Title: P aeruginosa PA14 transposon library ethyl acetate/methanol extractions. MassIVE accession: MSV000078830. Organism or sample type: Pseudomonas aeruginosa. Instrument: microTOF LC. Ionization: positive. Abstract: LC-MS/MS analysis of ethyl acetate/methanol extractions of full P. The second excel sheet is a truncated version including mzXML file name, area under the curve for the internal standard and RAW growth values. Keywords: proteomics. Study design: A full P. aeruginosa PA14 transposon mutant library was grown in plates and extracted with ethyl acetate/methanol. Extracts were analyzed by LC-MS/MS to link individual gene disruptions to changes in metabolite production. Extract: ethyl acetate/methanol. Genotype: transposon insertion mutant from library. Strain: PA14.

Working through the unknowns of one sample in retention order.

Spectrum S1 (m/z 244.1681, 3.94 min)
130.065: 3 C9H8N+ / 158.056: 4 / 159.068: 73 / 160.072: 9 / 172.076: 20 C11H10NO+ from *CCc1cc(=O)c2ccccc2[nH]1 / 173.079: 4 / 184.075: 16 / 185.081: 14
186.080: 3 / 242.152: 16 / 244.169: 100 precursor
Annotation?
[M+H]+ of C16H21NO, probably HHQ, CCCCCCCc1cc(=O)c2ccccc2[nH]1. (p = 0.87).
Structure candidates for C16H21NO [M+H]+, most likely first: 0.87 HHQ, CCCCCCCc1cc(=O)c2ccccc2[nH]1; 0.13 something else

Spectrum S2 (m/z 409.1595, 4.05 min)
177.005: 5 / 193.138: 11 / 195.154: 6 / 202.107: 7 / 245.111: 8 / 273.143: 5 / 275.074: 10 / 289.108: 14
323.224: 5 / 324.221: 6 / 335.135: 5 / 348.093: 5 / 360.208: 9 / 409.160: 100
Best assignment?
Ion formula probably C22H26NaO6+. A better scan would help confirm this.

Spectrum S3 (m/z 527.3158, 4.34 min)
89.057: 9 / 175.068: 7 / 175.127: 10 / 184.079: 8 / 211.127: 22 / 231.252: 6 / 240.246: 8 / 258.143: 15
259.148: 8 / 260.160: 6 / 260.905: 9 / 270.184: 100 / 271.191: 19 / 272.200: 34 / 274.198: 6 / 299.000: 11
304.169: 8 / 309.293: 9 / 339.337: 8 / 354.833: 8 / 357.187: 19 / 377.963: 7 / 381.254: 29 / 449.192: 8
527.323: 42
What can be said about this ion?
[M+Na]+ of C26H48O9; probably Rha-C10-C10, CCCCCCCC(CC(=O)O)OC(=O)CC(CCCCCCC)OC1OC(C)C(O)C(O)C1O or a near isomer. (p = 0.77).
Structure candidates for C26H48O9 [M+Na]+, most likely first: 0.77 Rha-C10-C10, CCCCCCCC(CC(=O)O)OC(=O)CC(CCCCCCC)OC1OC(C)C(O)C(O)C1O; 0.23 something else

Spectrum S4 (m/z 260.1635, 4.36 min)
118.066: 2 / 146.060: 8 C9H8NO+ / 147.067: 7 / 148.069: 2 / 162.054: 1 / 174.050: 3 / 175.063: 46 / 176.066: 4
186.055: 41 / 187.059: 8 / 188.070: 14 C11H10NO2+ / 189.073: 4 / 200.070: 3 / 201.077: 2 / 202.085: 3 C12H12NO2+ / 258.148: 17
260.165: 100 precursor
What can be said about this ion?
Ion C16H22NO2+, likely [M+H]+ of C16H21NO2; structure open. (p = 0.76).
Structure candidates for C16H21NO2 [M+H]+, most likely first: 0.38 2-heptyl-3-hydroxy-4(1H)-Quinolone, CCCCCCCc1nc2ccccc2c(O)c1O; 0.62 something else

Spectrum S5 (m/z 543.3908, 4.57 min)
270.189: 23 / 271.185: 5 / 272.201: 100 C18H26NO+ / 273.199: 14 C17H25N2O+ / 274.201: 5 / 288.191: 4 / 481.150: 3
Annotation?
Ion formula probably C36H51N2O2+. (p = 0.82)

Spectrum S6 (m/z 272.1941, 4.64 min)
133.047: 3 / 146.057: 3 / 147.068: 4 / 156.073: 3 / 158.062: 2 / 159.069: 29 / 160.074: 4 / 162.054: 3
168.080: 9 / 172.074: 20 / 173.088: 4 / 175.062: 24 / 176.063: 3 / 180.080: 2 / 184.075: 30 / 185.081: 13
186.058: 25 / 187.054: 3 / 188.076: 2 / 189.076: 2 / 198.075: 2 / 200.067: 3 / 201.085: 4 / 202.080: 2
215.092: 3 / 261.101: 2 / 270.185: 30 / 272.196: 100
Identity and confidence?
Likely magnesium adduct ion: MgC13H27N3Na+. (p = 0.73)

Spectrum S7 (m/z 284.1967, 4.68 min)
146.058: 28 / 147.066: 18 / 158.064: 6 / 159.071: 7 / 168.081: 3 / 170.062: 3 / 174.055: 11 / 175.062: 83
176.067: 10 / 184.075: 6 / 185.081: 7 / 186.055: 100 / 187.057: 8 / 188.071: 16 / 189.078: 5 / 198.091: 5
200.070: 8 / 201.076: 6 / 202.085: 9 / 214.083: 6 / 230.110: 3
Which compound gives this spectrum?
Likely calcium adduct ion: CaC13H30N3O+. (p = 0.91)

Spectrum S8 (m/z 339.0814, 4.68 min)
126.040: 14 / 127.037: 7 / 158.062: 10 C7H12NOS+ / 160.044: 51 C6H10NO2S+ / 160.977: 9 / 161.041: 7 C10H9S+ / 178.024: 6 / 180.049: 6
186.058: 64 C8H12NO2S+ / 187.063: 9 / 190.031: 100 C10H8NOS+ / 191.035: 9 / 191.177: 8 / 192.033: 6 / 221.996: 6 / 253.079: 6 C15H13N2S+
260.155: 7 / 265.134: 5
Which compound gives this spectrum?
[M+H]+ of C15H18N2O3S2; best candidate, uncertain: Pyochelin Methyl Ester, COC(=O)C1CSC(C2CSC(c3ccccc3O)=N2)N1C. (p = 0.52).
Structure candidates for C15H18N2O3S2 [M+H]+, most likely first: 0.52 Pyochelin Methyl Ester, COC(=O)C1CSC(C2CSC(c3ccccc3O)=N2)N1C; 0.22 Thiazostatin B, CN1C(C2CSC(c3ccccc3O)=N2)SCC1(C)C(=O)O; 0.26 something else

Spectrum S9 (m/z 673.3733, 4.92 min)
71.049: 6 C4H7O+ / 127.036: 4 C4H8NaO3+ / 169.043: 11 / 201.067: 4 / 203.023: 5 / 209.117: 4 C12H17O3+ / 211.131: 27 / 212.142: 4
222.107: 4 / 272.185: 5 / 295.129: 4 / 315.104: 64 / 316.105: 5 / 317.108: 4 / 333.124: 11 / 357.191: 7
381.259: 75 / 382.259: 15 / 393.157: 4 C13H29O13+ / 503.241: 40 C22H40NaO11+ / 504.252: 7 / 519.208: 8 C21H36NaO13+ / 520.223: 4 / 527.314: 29 C26H48NaO9+
528.320: 6 / 537.213: 7 / 561.304: 5 / 673.382: 100 precursor
What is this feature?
[M+Na]+ of C32H58O13; a weak lead is Rha-Rha-C10-C10, CCCCCCCC(CC(=O)O)OC(=O)CC(CCCCCCC)OC1OC(C)C(O)C(O)C1OC1OC(C)C(O)C(O)C1O or something close to it. (p = 0.63).
Structure candidates for C32H58O13 [M+Na]+, most likely first: 0.63 Rha-Rha-C10-C10, CCCCCCCC(CC(=O)O)OC(=O)CC(CCCCCCC)OC1OC(C)C(O)C(O)C1OC1OC(C)C(O)C(O)C1O; 0.06 CCCCCCCC(CC(=O)O)OC(=O)CC(CCCCCCC)OC1OC(C)C(O)C(OC2OC(C)C(O)C(O)C2O)C1O; 0.05 CCCCCCCC(CC(=O)O)OC(=O)CC(CCCCCCC)OC1(OC2OC(C)C(O)C(O)C2O)COC(C)C(O)C1O; 0.04 CCCCCC(C)C(CC(=O)O)OC(=O)CC(OC1OC(C)C(O)C(O)C1OC1OC(C)C(O)C(O)C1O)C(C)CCCCC; 0.22 something else

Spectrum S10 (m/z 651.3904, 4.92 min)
97.065: 6 C6H9O+ / 111.044: 3 / 111.119: 7 C8H15+ / 135.118: 17 C10H15+ / 147.067: 4 / 153.056: 6 C8H9O3+ / 153.127: 100 C10H17O+ / 154.132: 10
171.138: 98 C10H19O2+ / 172.140: 10 / 189.146: 11 / 201.072: 3 / 239.093: 17 C12H15O5+ / 275.114: 3 / 293.124: 5 C12H21O8+
Identity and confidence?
[M+H]+ of C32H58O13; a weak lead is Rha-Rha-C10-C10, CCCCCCCC(CC(=O)O)OC(=O)CC(CCCCCCC)OC1OC(C)C(O)C(O)C1OC1OC(C)C(O)C(O)C1O or something close to it. Class: Fatty Acyls. (p = 0.62).
Structure candidates for C32H58O13 [M+H]+, most likely first: 0.62 Rha-Rha-C10-C10, CCCCCCCC(CC(=O)O)OC(=O)CC(CCCCCCC)OC1OC(C)C(O)C(O)C1OC1OC(C)C(O)C(O)C1O; 0.12 CCCCCCCC(CC(=O)O)OC(=O)CC(CCCCCCC)OC1OC(C)C(O)C(OC2OC(C)C(O)C(O)C2O)C1O; 0.26 something else

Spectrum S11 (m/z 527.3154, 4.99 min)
95.086: 4 C7H11+ / 124.079: 7 / 150.056: 6 / 169.046: 13 C6H10NaO4+ / 185.005: 4 C5H6NaO6+ / 187.052: 15 / 207.021: 4 / 210.105: 6
211.132: 45 / 213.137: 4 / 229.143: 4 / 244.124: 5 / 247.041: 5 / 263.117: 8 / 269.123: 6 C10H21O8+ / 289.123: 9
323.258: 5 / 357.188: 100 / 358.191: 22 / 378.980: 4 / 381.262: 95 C20H38NaO5+ / 382.271: 7 / 391.174: 4 / 415.231: 4
425.230: 4 / 452.236: 4 / 525.663: 5 / 527.317: 88 precursor
What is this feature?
[M+Na]+ of C26H48O9; a weak lead is Rha-C10-C10, CCCCCCCC(CC(=O)O)OC(=O)CC(CCCCCCC)OC1OC(C)C(O)C(O)C1O or something close to it. (p = 0.69).
Structure candidates for C26H48O9 [M+Na]+, most likely first: 0.69 Rha-C10-C10, CCCCCCCC(CC(=O)O)OC(=O)CC(CCCCCCC)OC1OC(C)C(O)C(O)C1O; 0.03 CCCCCCCCC(OC(=O)CC(CCCCCCC)OC1OC(C)C(O)C(O)C1O)C(=O)O; 0.28 something else

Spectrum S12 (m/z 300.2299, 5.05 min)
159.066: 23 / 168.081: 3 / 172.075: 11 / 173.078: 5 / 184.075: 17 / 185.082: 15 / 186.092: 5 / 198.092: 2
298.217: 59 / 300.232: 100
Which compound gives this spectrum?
Ion formula C20H30NO+; adduct and structure open.

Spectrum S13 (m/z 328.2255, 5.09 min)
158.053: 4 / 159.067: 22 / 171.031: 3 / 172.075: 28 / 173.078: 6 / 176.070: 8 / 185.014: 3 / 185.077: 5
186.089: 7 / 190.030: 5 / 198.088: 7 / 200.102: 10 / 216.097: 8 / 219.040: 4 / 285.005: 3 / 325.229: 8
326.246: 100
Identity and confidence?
Ion formula probably C21H30NO2+. A better scan would help confirm this. Much of the strong signal is not assigned to this ion.

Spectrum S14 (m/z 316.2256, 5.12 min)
146.059: 3 C9H8NO+ / 147.062: 2 / 148.072: 1 / 158.061: 2 C10H8NO+ / 159.067: 26 / 160.072: 4 / 162.056: 7 C9H8NO2+ / 163.053: 2 C13H7+
172.075: 9 C11H10NO+ / 173.080: 2 / 174.057: 2 / 175.062: 18 / 176.070: 3 C10H10NO2+ / 186.088: 8 / 188.068: 6 / 189.073: 3
200.105: 1 / 202.088: 2 C12H12NO2+ / 214.118: 2 / 242.162: 1 / 245.105: 1 / 296.328: 2 / 298.216: 2 C20H28NO+ / 314.210: 39
316.228: 100 precursor
What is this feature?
Ion C20H30NO2+, likely [M+H]+ of C20H29NO2; structure open. Class: Quinolines and derivatives. (p = 0.97).
Structure candidates for C20H29NO2 [M+H]+, most likely first: 0.50 1-hydroxy-2-undecylquinolin-4-one, CCCCCCCCCCCc1cc(=O)c2ccccc2n1O; 0.07 3-hydroxy-2-undecyl-1H-quinolin-4-one, CCCCCCCCCCCc1[nH]c2ccccc2c(=O)c1O; 0.04 2-decyl-1-hydroxy-3-methylquinolin-4-one, CCCCCCCCCCc1c(C)c(=O)c2ccccc2n1O; 0.39 something else

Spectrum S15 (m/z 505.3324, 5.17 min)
95.087: 6 C7H11+ / 97.064: 7 C6H9O+ / 107.085: 4 C8H11+ / 111.114: 3 / 135.117: 24 C10H15+ / 153.127: 100 C10H17O+ / 154.131: 10 / 171.136: 50 C10H19O2+
172.141: 4
What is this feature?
[M+H]+ of C26H48O9; probably Rha-C10-C10, CCCCCCCC(CC(=O)O)OC(=O)CC(CCCCCCC)OC1OC(C)C(O)C(O)C1O or a near isomer. (p = 0.78).
Structure candidates for C26H48O9 [M+H]+, most likely first: 0.78 Rha-C10-C10, CCCCCCCC(CC(=O)O)OC(=O)CC(CCCCCCC)OC1OC(C)C(O)C(O)C1O; 0.22 something else

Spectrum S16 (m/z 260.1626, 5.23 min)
133.040: 4 / 146.059: 12 C9H8NO+ / 147.069: 5 / 154.057: 5 / 156.081: 4 / 159.065: 9 / 162.046: 5 / 165.053: 5
174.925: 4 / 175.062: 98 / 176.061: 13 / 186.056: 4 / 187.057: 5 / 188.073: 25 / 189.068: 7 / 202.080: 5
209.090: 5 / 258.150: 10 / 260.164: 100 precursor
Which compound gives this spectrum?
Ion formula probably C16H22NO2+. A better scan would help confirm this. (p = 0.74).
Structure candidates for C16H21NO2 [M+H]+, most likely first: 0.18 2-heptyl-3-hydroxy-4(1H)-Quinolone, CCCCCCCc1nc2ccccc2c(O)c1O; 0.82 something else

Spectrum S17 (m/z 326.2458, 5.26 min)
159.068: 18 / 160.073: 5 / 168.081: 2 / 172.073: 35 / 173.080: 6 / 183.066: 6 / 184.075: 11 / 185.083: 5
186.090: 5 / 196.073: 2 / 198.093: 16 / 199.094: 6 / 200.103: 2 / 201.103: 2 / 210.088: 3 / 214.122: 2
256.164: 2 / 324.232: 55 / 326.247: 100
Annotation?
Ion C22H32NO+, likely [M+H]+ of C22H31NO; structure open.

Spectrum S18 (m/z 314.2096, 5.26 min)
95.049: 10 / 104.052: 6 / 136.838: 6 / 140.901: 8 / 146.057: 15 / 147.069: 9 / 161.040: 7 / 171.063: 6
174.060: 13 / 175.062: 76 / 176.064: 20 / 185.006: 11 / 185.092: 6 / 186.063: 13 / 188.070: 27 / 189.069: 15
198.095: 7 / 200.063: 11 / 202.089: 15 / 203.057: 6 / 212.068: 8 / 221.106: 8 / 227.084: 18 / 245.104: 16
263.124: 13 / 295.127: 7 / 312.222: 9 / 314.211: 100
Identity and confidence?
Ion C20H28NO2+, likely [M+H]+ of C20H27NO2; structure open.

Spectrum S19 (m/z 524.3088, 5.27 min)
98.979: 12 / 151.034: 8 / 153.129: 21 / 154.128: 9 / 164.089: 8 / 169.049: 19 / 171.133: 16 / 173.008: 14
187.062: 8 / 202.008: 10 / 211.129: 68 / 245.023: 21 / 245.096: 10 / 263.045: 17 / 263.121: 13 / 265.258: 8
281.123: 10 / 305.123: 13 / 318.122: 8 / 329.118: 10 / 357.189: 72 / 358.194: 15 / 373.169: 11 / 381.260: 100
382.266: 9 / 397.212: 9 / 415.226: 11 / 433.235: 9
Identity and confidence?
Ion formula probably C24H46NO11+. The call may need more than this one scan. Much of the strong signal is not assigned to this ion.
